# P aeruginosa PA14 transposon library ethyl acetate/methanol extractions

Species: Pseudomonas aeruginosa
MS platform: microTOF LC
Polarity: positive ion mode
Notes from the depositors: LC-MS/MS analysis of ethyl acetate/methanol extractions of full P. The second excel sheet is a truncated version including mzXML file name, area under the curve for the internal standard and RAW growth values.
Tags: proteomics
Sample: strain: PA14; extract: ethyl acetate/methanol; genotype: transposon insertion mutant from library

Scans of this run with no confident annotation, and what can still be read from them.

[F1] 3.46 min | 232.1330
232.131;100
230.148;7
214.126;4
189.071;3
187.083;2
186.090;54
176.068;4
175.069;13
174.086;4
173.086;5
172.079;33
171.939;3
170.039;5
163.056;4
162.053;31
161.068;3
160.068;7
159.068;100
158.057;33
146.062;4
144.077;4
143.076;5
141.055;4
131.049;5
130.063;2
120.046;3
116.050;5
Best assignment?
Ion C14H18NO2+, likely [M+H]+ of C14H17NO2; structure open. Class: Quinolines and derivatives. A better scan would help confirm this.
Chance of each structure for C14H17NO2 [M+H]+: 1-hydroxy-2-pentylquinolin-4-one, CCCCCc1cc(=O)c2ccccc2n1O (46%); not listed (54%)
Assigned peaks: 232.131 C14H18NO2+ (precursor); 186.090 C12H12NO+ (loss of C2H6O); 162.053 C9H8NO2+ (loss of C5H10); 146.062 C9H8NO+ (loss of C5H10O); 131.049 C9H7O+ (loss of C5H11NO); 116.050 C8H6N+ (loss of C6H12O2)

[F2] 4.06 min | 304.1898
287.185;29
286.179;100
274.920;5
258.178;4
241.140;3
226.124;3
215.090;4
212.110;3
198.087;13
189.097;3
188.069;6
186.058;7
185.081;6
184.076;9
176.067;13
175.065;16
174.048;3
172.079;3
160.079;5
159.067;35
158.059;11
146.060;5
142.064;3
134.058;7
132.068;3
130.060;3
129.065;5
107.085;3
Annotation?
Best ion formula, uncertain: C18H26NO3+.
Assigned peaks: 286.179 C18H24NO2+ (loss of H2O); 188.069 C11H10NO2+ (loss of C7H16O); 158.059 C10H8NO+ (loss of C8H18O2); 146.060 C9H8NO+ (loss of C9H18O2); 134.058 C8H8NO+ (loss of C10H18O2)

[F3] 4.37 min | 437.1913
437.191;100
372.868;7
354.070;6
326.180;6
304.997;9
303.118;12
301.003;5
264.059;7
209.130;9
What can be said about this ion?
Best ion formula, uncertain: C24H30NaO6+. Another ion of the same compound would help confirm this.

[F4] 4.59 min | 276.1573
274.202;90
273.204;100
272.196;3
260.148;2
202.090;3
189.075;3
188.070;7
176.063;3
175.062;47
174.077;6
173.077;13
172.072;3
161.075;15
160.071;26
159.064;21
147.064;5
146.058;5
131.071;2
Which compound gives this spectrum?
Best ion formula, uncertain: C16H22NO3+. Some main peaks are unassigned, so the spectrum may be mixed.

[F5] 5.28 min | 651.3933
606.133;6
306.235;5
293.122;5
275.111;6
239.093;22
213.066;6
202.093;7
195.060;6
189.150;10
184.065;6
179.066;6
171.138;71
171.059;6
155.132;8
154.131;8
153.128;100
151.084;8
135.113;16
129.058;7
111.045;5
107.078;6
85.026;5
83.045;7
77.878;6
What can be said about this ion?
Ion C32H59O13+, likely [M+H]+ of C32H58O13; structure open. A better scan would help confirm this.
Chance of each structure for C32H58O13 [M+H]+: CCCCCCCC(CC(=O)O)OC(=O)CC(CCCCCCC)OC1OC(C)C(O)C(OC2OC(C)C(O)C(O)C2O)C1O (30%); Rha-Rha-C10-C10, CCCCCCCC(CC(=O)O)OC(=O)CC(CCCCCCC)OC1OC(C)C(O)C(O)C1OC1OC(C)C(O)C(O)C1O (25%); CCCCCCCC(CC(=O)O)OC(=O)CC(CCCCCCC)OC1(OC2OC(C)C(O)C(O)C2O)COC(C)C(O)C1O (3%); not listed (42%)
Assigned peaks: 293.122 C12H21O8+; 275.111 C12H19O7+; 239.093 C12H15O5+; 189.150 C10H21O3+; 171.138 C10H19O2+; 153.128 C10H17O+; 111.045 C6H7O2+

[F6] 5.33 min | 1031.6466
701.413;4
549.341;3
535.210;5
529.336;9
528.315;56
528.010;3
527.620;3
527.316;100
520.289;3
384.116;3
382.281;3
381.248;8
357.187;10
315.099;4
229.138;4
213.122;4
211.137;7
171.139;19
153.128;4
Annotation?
Composition C52H96NaO18+; not identified further. Another ion of the same compound would help confirm this. Some main peaks are unassigned, so the spectrum may be mixed.

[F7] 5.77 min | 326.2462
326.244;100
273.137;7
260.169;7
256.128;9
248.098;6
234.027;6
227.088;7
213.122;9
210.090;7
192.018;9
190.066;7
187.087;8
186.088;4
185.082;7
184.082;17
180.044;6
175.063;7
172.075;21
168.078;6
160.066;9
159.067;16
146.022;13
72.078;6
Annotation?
Best ion formula, uncertain: C22H32NO+. A better scan would help confirm this.

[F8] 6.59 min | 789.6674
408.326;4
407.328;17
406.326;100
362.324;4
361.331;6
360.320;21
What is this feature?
Best ion formula, uncertain: C46H90N2NaO6+.
Assigned peaks: 406.326 C23H45NNaO3+; 361.331 C21H45O4+; 360.320 C22H43NNaO+

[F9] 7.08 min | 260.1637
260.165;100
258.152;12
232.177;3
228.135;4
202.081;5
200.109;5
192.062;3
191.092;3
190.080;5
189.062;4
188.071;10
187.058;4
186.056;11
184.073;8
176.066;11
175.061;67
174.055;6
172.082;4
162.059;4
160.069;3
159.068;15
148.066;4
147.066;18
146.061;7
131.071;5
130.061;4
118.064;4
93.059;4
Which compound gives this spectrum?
Tentatively 2-heptyl-3-hydroxy-4(1H)-Quinolone, CCCCCCCc1nc2ccccc2c(O)c1O (C16H21NO2, [M+H]+).
